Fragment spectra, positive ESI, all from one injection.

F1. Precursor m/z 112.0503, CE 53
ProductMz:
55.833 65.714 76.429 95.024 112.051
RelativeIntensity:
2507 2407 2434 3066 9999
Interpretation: Ion formula C4H6N3O+; adduct and structure open. This scan alone may not settle the call. It comes off at 1759 s.

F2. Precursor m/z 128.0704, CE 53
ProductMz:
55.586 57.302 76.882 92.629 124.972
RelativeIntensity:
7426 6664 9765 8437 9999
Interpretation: Ion formula C6H10NO2+; adduct and structure open. This scan alone may not settle the call. Some main peaks are unassigned, so the spectrum may be mixed. It comes off at 1797 s.

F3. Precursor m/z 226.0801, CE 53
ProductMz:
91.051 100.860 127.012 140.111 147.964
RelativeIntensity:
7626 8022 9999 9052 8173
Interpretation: Ion formula C12H15ClNO+; adduct and structure open. The selected precursor is its M+2 isotope peak. It comes off at 1811 s.

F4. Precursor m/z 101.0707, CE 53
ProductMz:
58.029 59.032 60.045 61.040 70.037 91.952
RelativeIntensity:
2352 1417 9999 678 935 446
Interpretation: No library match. Ranked ion formulas (unconfirmed): C4H9N2O+, score 0.58. If right, neutral C4H8N2O, [M+H]+. Assuming C4H9N2O+: fragments: 60.045 C2H6NO+, 58.029 C2H4NO+. The spectrum may be mixed. It comes off at 1759 s.

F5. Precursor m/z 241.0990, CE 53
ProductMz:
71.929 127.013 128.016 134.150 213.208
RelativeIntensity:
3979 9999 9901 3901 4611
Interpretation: Tentative composition C11H15N2O4+. The selected precursor is its M+2 isotope peak. It comes off at 1752 s.

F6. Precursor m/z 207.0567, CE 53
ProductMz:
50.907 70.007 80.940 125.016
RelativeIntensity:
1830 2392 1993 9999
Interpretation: Tentative composition C12H12ClO+. This ion alone may not settle the call. It comes off at 1821 s.
Annotated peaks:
- 125.016: C7H6Cl+ loss of C5H6O

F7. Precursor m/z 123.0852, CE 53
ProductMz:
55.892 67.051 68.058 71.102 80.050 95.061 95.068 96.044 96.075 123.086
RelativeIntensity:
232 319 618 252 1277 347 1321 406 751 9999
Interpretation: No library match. No confident formula. Neutral losses: HCN to 96.075. It comes off at 1769 s.

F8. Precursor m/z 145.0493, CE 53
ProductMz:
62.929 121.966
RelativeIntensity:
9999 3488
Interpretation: Tentative composition C6H9O4+. This scan alone may not settle the call. Some main peaks are unassigned, so the spectrum may be mixed. The spectrum may be mixed. It comes off at 1769 s.

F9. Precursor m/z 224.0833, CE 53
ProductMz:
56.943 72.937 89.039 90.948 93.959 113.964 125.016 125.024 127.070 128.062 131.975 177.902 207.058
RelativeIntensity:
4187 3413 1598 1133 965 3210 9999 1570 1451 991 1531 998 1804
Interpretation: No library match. No confident formula. Neutral losses: NH3 to 207.058. It comes off at 1793 s.

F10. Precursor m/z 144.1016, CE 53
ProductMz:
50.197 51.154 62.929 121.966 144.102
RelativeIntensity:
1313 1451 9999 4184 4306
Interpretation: Tentative composition C7H14NO2+. Some main peaks are unassigned, so the spectrum may be mixed. It comes off at 1817 s.

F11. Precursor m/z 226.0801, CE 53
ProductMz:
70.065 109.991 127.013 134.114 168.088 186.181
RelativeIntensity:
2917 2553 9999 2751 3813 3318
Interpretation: Tentative composition C12H15ClNO+. The selected precursor is its M+2 isotope peak. It comes off at 1786 s.

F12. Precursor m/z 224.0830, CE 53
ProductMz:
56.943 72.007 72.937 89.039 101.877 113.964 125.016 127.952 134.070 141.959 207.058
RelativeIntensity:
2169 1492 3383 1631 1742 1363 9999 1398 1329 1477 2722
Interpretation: Ion formula C12H15ClNO+; adduct and structure open. Some main peaks are unassigned, so the spectrum may be mixed. It comes off at 1817 s.

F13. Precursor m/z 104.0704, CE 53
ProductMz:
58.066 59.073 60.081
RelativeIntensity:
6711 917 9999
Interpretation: Ion C4H10NO2+, likely [M+H]+ of C4H9NO2; structure open. The spectrum may be mixed. It comes off at 1807 s.
Annotated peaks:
- 60.081: C3H10N+ loss of CO2
- 58.066: C3H8N+ loss of CH2O2

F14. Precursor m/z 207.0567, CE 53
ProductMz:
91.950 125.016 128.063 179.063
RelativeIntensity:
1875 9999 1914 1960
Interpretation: Tentative composition C12H12ClO+. Possibly formed in the source. It comes off at 1766 s.
Annotated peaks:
- 179.063: C11H12Cl+ loss of CO
- 128.063: C10H8+•
- 125.016: C7H6Cl+ loss of C5H6O

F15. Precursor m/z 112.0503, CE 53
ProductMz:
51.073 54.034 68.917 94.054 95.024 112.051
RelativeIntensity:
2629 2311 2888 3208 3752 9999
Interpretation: Ion C4H6N3O+, likely [M+H]+ of C4H5N3O; structure open. It comes off at 1797 s.

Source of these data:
Species: Rattus norvegicus
Instrument: Thermo Q Exactive Orbitrap
Study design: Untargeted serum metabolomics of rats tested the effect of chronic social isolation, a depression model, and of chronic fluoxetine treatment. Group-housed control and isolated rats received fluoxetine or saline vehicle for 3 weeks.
Sample: dose: 15 mg/kg/day; time: 3 weeks treatment; health: control (group housed); treatment: fluoxetine; material: serum
Dataset: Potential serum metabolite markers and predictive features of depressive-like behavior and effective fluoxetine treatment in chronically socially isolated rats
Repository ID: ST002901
